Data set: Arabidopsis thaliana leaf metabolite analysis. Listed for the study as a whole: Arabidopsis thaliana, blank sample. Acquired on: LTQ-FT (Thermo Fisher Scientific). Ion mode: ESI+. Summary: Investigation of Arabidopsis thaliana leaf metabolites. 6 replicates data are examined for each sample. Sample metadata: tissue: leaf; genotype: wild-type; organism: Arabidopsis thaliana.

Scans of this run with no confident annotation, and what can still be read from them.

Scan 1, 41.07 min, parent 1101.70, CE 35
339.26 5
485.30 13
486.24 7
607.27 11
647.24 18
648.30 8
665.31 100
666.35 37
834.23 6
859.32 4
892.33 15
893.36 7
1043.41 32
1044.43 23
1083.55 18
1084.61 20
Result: Tentatively Aureobasidin A, CCC(C)C1NC(=O)C2CCCN2C(=O)C(Cc2ccccc2)N(C)C(=O)C(Cc2ccccc2)NC(=O)C(C(C)C)N(C)C(=O)C(C(C)CC)OC(=O)C(C(C)(C)O)N(C)C(=O)C(CC(C)C)NC(=O)C(C(C)C)N(C)C1=O or a related isomer (C60H92N8O11, [M+H]+). This scan alone may not settle the call.
Chance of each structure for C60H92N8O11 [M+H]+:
0.52 Aureobasidin A, CCC(C)C1NC(=O)C2CCCN2C(=O)C(Cc2ccccc2)N(C)C(=O)C(Cc2ccccc2)NC(=O)C(C(C)C)N(C)C(=O)C(C(C)CC)OC(=O)C(C(C)(C)O)N(C)C(=O)C(CC(C)C)NC(=O)C(C(C)C)N(C)C1=O
0.04 CCC(C)C1OC(=O)C(C(C)(C)O)N(C)C(=O)C(CC(C)C)NC(=O)C(C(C)C)N(C)C(=O)C(CC(C)C)NC(=O)C2CCCN2C(=O)C(Cc2ccccc2)N(C)C(=O)C(Cc2ccccc2)NC(=O)C(C(C)C)N(C)C1=O
0.44 something else

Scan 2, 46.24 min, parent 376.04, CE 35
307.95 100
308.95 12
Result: Best ion formula, uncertain: C15H17Cl3N3O2+. This scan alone may not settle the call.

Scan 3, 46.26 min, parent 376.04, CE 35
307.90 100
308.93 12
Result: Best ion formula, uncertain: C15H17Cl3N3O2+. This scan alone may not settle the call.

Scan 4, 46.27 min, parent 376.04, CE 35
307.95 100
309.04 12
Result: Best ion formula, uncertain: C15H17Cl3N3O2+. This scan alone may not settle the call.

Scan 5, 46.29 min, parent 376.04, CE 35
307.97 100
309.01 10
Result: Tentatively Prochloraz, CCCN(CCOc1c(Cl)cc(Cl)cc1Cl)C(=O)n1ccnc1 (C15H16Cl3N3O2, [M+H]+). This scan alone may not settle the call.
Chance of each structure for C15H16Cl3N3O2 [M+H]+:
0.69 Prochloraz, CCCN(CCOc1c(Cl)cc(Cl)cc1Cl)C(=O)n1ccnc1
0.31 something else

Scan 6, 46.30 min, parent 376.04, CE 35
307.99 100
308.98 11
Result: Likely inorganic or metal-containing ion. This scan alone may not settle the call.

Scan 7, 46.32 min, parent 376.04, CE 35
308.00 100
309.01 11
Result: Tentatively Prochloraz, CCCN(CCOc1c(Cl)cc(Cl)cc1Cl)C(=O)n1ccnc1 (C15H16Cl3N3O2, [M+H]+). This scan alone may not settle the call.
Chance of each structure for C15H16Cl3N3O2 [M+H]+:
0.69 Prochloraz, CCCN(CCOc1c(Cl)cc(Cl)cc1Cl)C(=O)n1ccnc1
0.31 something else

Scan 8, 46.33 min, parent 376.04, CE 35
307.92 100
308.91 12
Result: Best ion formula, uncertain: C15H17Cl3N3O2+.

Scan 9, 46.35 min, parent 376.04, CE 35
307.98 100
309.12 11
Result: Best ion formula, uncertain: C15H17Cl3N3O2+. This scan alone may not settle the call.

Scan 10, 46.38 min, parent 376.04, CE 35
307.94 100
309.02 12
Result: Best ion formula, uncertain: C15H17Cl3N3O2+. This scan alone may not settle the call.

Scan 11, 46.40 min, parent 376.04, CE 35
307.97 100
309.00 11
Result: Tentatively Prochloraz, CCCN(CCOc1c(Cl)cc(Cl)cc1Cl)C(=O)n1ccnc1 (C15H16Cl3N3O2, [M+H]+). This scan alone may not settle the call.
Chance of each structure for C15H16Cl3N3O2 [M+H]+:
0.69 Prochloraz, CCCN(CCOc1c(Cl)cc(Cl)cc1Cl)C(=O)n1ccnc1
0.31 something else

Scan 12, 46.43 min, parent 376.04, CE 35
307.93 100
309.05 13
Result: Best ion formula, uncertain: C15H17Cl3N3O2+. This scan alone may not settle the call.

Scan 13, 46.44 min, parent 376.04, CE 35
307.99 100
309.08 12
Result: Likely inorganic or metal-containing ion. This scan alone may not settle the call.

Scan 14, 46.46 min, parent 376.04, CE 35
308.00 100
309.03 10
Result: Likely inorganic or metal-containing ion. This scan alone may not settle the call.

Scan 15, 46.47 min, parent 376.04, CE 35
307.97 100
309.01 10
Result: Likely inorganic or metal-containing ion. This scan alone may not settle the call.
